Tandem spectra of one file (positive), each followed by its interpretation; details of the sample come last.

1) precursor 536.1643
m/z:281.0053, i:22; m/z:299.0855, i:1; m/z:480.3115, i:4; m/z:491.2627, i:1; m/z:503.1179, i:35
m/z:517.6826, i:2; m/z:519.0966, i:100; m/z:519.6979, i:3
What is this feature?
Likely siloxane background ion. A better scan would help confirm this. Retention time: 37.1 min.

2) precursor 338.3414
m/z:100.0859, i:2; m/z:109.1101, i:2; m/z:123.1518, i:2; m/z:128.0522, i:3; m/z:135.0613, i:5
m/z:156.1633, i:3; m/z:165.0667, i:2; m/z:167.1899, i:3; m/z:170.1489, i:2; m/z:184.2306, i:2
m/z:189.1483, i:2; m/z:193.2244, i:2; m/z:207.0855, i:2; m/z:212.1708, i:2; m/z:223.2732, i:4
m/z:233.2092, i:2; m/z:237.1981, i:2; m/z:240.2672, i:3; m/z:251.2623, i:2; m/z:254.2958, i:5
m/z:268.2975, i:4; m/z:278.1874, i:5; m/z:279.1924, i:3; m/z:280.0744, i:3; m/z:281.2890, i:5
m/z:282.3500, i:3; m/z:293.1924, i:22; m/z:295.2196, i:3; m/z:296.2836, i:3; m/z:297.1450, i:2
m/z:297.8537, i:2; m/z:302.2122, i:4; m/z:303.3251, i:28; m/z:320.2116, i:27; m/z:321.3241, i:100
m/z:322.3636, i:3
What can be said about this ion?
Tentative composition C22H44NO+. A better scan would help confirm this. Some main peaks are unassigned, so the spectrum may be mixed. Retention time: 37.1 min.

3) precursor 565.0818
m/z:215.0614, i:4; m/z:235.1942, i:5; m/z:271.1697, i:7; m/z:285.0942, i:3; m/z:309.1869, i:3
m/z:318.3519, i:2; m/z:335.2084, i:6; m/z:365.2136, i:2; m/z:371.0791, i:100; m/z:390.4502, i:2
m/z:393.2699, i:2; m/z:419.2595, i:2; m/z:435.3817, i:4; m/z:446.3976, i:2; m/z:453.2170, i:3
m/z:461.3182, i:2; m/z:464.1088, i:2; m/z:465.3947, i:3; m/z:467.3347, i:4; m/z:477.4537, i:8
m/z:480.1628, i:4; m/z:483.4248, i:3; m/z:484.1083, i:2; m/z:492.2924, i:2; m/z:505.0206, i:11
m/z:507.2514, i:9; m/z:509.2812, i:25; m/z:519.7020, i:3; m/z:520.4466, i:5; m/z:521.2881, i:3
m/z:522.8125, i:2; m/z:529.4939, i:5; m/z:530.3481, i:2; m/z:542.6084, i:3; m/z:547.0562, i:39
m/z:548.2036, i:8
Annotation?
Tentative composition C16H27N2O16P2+. Retention time: 37.3 min.

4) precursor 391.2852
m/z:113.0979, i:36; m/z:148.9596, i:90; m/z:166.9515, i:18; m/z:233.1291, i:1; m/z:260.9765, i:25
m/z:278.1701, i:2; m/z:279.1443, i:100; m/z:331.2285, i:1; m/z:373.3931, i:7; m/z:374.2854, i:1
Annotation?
Tentative composition C24H39O4+. A better scan would help confirm this. Some main peaks are unassigned, so the spectrum may be mixed. Retention time: 37.3 min.

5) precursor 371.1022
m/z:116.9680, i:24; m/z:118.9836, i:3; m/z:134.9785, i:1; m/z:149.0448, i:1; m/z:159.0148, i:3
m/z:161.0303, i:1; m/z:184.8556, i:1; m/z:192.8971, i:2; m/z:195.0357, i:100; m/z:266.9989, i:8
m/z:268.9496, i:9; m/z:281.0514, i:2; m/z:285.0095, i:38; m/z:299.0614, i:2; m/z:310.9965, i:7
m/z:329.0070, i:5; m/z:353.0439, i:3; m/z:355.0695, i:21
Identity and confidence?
Likely siloxane background ion. Retention time: 37.3 min.

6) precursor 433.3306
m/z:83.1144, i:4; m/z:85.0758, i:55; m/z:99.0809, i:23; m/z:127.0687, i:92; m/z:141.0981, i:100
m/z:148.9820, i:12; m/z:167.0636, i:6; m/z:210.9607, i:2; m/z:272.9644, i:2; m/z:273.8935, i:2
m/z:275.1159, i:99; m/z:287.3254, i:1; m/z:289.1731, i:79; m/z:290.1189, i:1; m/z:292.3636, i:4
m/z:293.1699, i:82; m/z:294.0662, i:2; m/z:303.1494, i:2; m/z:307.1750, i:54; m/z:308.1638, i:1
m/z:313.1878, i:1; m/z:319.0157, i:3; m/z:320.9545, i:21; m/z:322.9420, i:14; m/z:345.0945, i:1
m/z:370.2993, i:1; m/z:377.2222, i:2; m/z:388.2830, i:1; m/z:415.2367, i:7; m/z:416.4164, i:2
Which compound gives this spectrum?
Low-mass fragments fit 99.0809 C6H11O+, 85.0758 C4H9N2+. Retention time: 37.6 min.

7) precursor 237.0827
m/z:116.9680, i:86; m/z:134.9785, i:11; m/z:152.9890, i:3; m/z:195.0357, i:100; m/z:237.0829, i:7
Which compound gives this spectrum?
Likely calcium adduct ion: CaC8H21O3S+. Retention time: 37.6 min.

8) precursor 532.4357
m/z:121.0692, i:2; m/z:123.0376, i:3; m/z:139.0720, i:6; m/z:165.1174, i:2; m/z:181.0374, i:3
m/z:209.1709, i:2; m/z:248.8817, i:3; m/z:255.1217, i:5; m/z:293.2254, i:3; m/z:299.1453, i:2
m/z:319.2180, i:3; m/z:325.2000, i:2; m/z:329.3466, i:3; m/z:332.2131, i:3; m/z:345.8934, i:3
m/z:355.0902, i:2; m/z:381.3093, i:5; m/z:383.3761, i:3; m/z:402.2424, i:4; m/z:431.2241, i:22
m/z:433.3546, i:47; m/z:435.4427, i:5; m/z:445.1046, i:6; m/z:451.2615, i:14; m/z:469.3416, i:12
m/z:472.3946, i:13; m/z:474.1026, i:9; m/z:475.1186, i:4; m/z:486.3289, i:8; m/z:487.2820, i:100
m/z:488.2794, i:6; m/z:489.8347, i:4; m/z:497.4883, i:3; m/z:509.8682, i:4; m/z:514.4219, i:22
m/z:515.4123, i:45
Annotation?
Tentative composition C33H58NO4+. A better scan would help confirm this. Retention time: 37.9 min.

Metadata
Sample origin: Mus musculus
Instrument: LTQ Orbitrap Velos Pro
Material: lung
Method: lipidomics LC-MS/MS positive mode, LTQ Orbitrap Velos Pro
Time: 1 days
Study: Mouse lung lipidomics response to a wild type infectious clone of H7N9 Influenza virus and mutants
Keywords: omics, lipidomics, H7N9
Accession: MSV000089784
